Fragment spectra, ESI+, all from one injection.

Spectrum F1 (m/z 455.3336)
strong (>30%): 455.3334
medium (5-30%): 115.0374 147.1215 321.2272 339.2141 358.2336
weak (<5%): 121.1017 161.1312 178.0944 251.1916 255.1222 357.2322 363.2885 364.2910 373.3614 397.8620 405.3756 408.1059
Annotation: Tentative composition C24H48NaO6+. It comes off at 436 s.

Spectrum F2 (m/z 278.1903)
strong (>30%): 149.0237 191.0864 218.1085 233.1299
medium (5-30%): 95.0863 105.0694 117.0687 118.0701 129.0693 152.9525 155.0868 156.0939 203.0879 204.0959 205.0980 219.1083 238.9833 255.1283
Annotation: Ion formula C20H24N+; adduct and structure open. A better scan would help confirm this. Much of the strong signal is not assigned to this ion. It comes off at 439 s.

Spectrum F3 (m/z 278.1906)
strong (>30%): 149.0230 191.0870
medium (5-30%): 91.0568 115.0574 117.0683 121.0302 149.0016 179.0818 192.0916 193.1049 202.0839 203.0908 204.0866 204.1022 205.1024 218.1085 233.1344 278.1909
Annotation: Ion formula C20H24N+; adduct and structure open. Much of the strong signal is not assigned to this ion. It comes off at 441 s.

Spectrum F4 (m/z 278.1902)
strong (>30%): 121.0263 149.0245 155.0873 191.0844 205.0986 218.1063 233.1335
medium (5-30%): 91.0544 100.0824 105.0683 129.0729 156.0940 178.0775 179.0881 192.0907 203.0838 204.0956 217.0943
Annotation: Ion formula C20H24N+; adduct and structure open. Much of the strong signal is not assigned to this ion. It comes off at 451 s.

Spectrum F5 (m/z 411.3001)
strong (>30%): 393.2894 [C26H37N2O+ (loss of H2O)] 411.3000 [precursor]
medium (5-30%): 171.0924 [C11H11N2+] 394.2912
weak (<5%): 109.1013 121.1006 158.0855 159.0911 [C10H11N2+] 159.1251 172.0978 185.1067 [C12H13N2+] 186.1135 213.1393 281.1994 343.2260 359.2491 365.2931 [C25H37N2+ (loss of CH2O2)] 395.2964
Annotation: C26H39N2O2+; most likely C26H38N2O2 as [M+H]+. No structure assigned. It comes off at 455 s.

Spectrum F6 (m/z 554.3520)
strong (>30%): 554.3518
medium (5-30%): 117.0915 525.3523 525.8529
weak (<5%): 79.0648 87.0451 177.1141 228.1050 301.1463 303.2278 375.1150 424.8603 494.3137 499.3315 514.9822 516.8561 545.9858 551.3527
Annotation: Fragments with one fitting formula: 117.0915 C6H13O2+, 87.0451 C4H7O2+. It comes off at 455 s.

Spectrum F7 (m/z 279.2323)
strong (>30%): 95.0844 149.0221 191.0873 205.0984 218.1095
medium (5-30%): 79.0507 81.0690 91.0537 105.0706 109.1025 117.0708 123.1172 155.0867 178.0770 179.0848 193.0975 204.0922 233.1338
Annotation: Tentative composition C18H31O2+. Much of the strong signal is not assigned to this ion. It comes off at 461 s.

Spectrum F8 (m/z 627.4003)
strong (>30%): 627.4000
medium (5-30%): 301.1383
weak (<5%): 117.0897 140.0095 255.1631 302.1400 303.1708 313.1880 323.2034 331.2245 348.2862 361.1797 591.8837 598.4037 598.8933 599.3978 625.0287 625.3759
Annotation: No annotation. It comes off at 462 s.

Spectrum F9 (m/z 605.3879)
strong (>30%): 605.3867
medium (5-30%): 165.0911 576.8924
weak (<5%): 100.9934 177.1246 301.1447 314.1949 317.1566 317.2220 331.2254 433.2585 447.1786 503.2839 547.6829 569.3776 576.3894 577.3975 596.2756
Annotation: No annotation. It comes off at 464 s.

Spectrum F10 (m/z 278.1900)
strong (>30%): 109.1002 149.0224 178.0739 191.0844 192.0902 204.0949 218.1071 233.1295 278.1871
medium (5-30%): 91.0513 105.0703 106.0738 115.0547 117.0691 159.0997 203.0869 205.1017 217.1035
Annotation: Ion formula C20H24N+; adduct and structure open. A better scan would help confirm this. Much of the strong signal is not assigned to this ion. It comes off at 465 s.

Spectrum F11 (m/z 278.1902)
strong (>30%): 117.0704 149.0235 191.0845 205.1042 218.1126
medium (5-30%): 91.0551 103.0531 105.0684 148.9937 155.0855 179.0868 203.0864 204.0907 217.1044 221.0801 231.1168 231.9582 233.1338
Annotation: Ion formula C20H24N+; adduct and structure open. Much of the strong signal is not assigned to this ion. It comes off at 471 s.

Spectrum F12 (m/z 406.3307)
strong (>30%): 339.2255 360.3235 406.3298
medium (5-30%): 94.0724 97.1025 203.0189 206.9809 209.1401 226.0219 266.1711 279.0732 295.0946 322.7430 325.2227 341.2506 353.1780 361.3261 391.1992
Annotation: Ion formula C25H44NO3+; adduct and structure open. A better scan would help confirm this. It comes off at 510 s.

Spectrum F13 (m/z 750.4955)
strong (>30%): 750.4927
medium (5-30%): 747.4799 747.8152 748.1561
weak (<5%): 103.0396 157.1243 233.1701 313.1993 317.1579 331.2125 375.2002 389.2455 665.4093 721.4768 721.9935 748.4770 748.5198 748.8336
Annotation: Fragments with one fitting formula: 103.0396 C4H7O3+. It comes off at 521 s.

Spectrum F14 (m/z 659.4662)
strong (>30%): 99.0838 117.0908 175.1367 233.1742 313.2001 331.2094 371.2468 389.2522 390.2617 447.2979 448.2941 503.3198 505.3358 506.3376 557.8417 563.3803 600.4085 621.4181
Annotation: No annotation. It comes off at 524 s.

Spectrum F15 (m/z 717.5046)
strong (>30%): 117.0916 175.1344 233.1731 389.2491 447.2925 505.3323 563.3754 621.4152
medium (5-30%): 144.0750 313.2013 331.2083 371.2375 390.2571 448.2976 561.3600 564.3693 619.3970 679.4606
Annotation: Fragments with one fitting formula: 117.0916 C6H13O2+. It comes off at 546 s.

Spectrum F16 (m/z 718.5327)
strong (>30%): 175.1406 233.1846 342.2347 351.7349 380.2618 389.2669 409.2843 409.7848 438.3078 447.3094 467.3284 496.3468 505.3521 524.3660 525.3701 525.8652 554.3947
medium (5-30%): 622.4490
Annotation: Tentative composition C39H77NO8P+. A better scan would help confirm this. It comes off at 692 s.

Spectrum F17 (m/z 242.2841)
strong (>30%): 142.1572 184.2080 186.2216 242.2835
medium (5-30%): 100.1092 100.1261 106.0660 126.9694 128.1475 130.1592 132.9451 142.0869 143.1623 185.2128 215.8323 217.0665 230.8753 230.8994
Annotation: Ion formula C16H36N+; adduct and structure open. It comes off at 836 s.

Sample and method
Organism or sample type: Mus musculus
Acquired on: maXis
Sample metadata: treatment: GOS in drinking water; treatment stage: Treatment; time: day of treatment: d3; method: C18 reverse phase, positive ESI LC-MS/MS; material: feces
Repository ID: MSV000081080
